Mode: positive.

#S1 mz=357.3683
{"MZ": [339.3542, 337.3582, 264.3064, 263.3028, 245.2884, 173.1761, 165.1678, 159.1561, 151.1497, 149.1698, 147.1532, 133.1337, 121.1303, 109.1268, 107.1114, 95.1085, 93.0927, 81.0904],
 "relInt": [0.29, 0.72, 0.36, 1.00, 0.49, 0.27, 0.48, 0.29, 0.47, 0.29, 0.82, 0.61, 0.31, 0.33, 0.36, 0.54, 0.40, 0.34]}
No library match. No confident formula. Fragments with one fitting formula: 173.1761 C8H21N4+, 133.1337 C6H17N2O+. Observed at 8.7 min.

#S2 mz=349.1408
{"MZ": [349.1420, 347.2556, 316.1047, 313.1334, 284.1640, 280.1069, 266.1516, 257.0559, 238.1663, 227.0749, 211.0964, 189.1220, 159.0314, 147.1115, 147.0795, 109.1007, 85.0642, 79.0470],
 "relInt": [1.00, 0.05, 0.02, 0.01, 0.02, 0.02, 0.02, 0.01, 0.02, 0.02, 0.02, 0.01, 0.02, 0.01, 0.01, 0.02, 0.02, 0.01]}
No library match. No confident formula. Fragments with one fitting formula: 109.1007 C8H13+, 85.0642 C5H9O+. Observed at 8.8 min.

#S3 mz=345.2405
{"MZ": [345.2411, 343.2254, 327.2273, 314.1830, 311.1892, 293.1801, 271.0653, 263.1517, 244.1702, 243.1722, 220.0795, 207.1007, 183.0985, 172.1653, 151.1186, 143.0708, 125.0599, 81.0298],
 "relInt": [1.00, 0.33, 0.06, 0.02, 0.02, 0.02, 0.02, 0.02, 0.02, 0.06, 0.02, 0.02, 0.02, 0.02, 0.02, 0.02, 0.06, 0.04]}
Ion formula probably C20H34NaO3+. Observed at 8.4 min.

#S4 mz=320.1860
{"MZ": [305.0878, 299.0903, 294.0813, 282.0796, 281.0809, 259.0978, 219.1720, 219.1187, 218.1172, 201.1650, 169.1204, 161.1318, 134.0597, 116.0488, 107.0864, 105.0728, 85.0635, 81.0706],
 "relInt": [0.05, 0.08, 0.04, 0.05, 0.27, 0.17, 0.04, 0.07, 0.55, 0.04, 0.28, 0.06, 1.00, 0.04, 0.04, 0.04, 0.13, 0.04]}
C18H26NO4+; most likely C18H25NO4 as [M+H]+. No structure assigned. This scan alone may not settle the call. Confidence 0.77. Observed at 8.5 min.
Assigned peaks: 218.1172 C13H16NO2+ (loss of C5H10O2); 161.1318 C12H17+ (loss of C6H9NO4); 134.0597 C8H8NO+ (loss of C10H18O3); 81.0706 C6H9+

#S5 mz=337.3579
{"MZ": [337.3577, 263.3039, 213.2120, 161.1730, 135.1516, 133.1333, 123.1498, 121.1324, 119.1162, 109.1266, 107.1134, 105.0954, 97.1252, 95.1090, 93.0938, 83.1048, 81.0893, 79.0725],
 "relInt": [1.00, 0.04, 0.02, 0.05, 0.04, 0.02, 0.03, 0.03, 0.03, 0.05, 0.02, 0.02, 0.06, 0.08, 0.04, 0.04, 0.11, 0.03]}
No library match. No confident formula. Fragments with one fitting formula: 133.1333 C6H17N2O+. Observed at 8.6 min.

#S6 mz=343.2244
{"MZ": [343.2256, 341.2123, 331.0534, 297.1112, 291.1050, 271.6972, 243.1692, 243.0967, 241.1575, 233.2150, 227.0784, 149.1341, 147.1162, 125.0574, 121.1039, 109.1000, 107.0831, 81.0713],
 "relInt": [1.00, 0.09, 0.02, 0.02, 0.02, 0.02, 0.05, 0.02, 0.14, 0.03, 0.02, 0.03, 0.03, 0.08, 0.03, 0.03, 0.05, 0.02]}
Ion formula probably C20H32NaO3+. Observed at 8.8 min.

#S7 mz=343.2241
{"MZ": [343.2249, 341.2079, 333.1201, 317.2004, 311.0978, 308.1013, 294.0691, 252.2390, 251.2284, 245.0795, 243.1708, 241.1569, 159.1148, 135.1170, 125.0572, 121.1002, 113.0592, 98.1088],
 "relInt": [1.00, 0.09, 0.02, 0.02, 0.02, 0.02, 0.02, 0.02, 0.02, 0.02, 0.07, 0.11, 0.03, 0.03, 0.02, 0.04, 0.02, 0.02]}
Ion formula probably C20H32NaO3+. Observed at 8.8 min.

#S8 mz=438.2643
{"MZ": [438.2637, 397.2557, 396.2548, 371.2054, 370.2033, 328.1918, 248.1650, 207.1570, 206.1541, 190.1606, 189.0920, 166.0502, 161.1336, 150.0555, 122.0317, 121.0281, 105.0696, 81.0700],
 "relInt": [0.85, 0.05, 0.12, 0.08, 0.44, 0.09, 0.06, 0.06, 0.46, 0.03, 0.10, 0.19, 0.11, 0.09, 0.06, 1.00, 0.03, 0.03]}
Ion formula probably C27H36NO4+. This scan alone may not settle the call. Confidence 0.78. Observed at 8.4 min.
Assigned peaks: 438.2637 C27H36NO4+ (precursor); 248.1650 C15H22NO2+ (loss of C12H14O2); 206.1541 C13H20NO+; 166.0502 C8H8NO3+; 150.0555 C8H8NO2+; 121.0281 C7H5O2+

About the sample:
Source: Citrus sinensis
Acquired on: maXis 4G
Preparation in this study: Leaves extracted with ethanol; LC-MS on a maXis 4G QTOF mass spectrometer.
Study design: Leaf tissue of sweet orange trees from orchards was profiled by untargeted metabolomics. Trees include huanglongbing (greening) affected trees and survivor trees with modest decline.
Run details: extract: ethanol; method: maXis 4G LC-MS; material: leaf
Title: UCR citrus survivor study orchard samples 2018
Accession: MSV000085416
